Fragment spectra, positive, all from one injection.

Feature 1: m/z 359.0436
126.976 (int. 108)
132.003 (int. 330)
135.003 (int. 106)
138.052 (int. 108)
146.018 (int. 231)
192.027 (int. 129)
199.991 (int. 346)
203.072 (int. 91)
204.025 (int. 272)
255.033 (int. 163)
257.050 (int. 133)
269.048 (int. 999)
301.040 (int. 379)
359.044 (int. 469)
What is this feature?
Candidate ion formulas, none certain: C9H12N4NaO10+, score 0.15. tR 17 s.

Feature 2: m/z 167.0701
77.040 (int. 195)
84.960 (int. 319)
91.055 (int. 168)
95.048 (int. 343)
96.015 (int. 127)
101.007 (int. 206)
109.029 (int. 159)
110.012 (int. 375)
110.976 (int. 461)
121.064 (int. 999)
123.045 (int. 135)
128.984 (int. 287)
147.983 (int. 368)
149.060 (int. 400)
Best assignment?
Likely formula C9H10O3 ([M+H]+, ion C9H11O3+). tR 216 s.

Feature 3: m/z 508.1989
110.072 (int. 43)
192.119 (int. 131) [C12H15FN+]
332.166 (int. 999) [C19H23FNO3+]
333.169 (int. 187)
508.201 (int. 106) [C25H31FNO9+ precursor]
Identity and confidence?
Likely formula C25H30FNO9 ([M+H]+, ion C25H31FNO9+). Likely class: Organooxygen compounds. tR 226 s.
Chance of each structure for C25H30FNO9 [M+H]+: COc1cc(OCC2CNCCC2c2ccc(F)cc2)ccc1OC1OC(C(=O)O)C(O)C(O)C1O: 0.15 | COc1cc(OC2OC(C(=O)O)C(O)C(O)C2O)ccc1OCC1CNCCC1c1ccc(F)cc1 (in silico): 0.05 | COc1ccc(OCC2CNCCC2c2ccc(F)cc2)cc1OC1OC(C(=O)O)C(O)C(O)C1O (in silico): 0.03 | none of these: 0.77

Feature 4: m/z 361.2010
121.064 (int. 347) [C8H9O+]
135.078 (int. 122)
147.080 (int. 999) [C10H11O+]
159.079 (int. 129) [C11H11O+]
171.081 (int. 545) [C12H11O+]
172.085 (int. 154)
173.096 (int. 402) [C12H13O+]
197.096 (int. 128) [C14H13O+]
223.109 (int. 317)
237.127 (int. 210)
239.143 (int. 119) [C17H19O+]
265.161 (int. 123)
266.164 (int. 174)
267.170 (int. 123)
Identity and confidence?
[M+H]+ of C21H28O5; probably prednisolone, CC12C=CC(=O)C=C1CCC1C2C(O)CC2(C)C1CCC2(O)C(=O)CO or a near isomer. Likely class: Steroids and steroid derivatives. tR 279 s.
Chance of each structure for C21H28O5 [M+H]+: prednisolone, CC12C=CC(=O)C=C1CCC1C2C(O)CC2(C)C1CCC2(O)C(=O)CO: 0.41 | CC12C=CC(=O)C=C1C(O)CC1C2CCC2(C)C1CCC2(O)C(=O)CO: 0.14 | CC12C=CC(=O)C=C1CCC1C2CCC2(C)C(O)(C(=O)CO)CCC12O: 0.08 | CC1CC2C3CCC4=CC(=O)C=CC4(C)C3C(O)CC2(O)C1C(=O)CO: 0.08 | CC12C=CC(=O)C=C1CC(O)C1C2CCC2(C)C1CCC2(O)C(=O)CO: 0.07 | none of these: 0.22

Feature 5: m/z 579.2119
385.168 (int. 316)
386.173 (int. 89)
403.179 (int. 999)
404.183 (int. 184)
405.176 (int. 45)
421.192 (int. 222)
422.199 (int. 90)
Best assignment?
Mass differences fit C6H8O6 to 403.179. Candidate ion formulas, none certain: C26H35N4O9S+, score 0.08. tR 329 s.

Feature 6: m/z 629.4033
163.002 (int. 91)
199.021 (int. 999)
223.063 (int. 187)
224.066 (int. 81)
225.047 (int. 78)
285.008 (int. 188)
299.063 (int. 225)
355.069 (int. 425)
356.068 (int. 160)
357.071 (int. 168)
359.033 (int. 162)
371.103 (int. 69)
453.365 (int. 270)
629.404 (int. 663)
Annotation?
Reads as siloxane background ion. tR 575 s.

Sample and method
Organism: Homo sapiens
Instrument: maXis
Clinical group: HIV-, Lifetime MDD
Material: blood plasma
Project: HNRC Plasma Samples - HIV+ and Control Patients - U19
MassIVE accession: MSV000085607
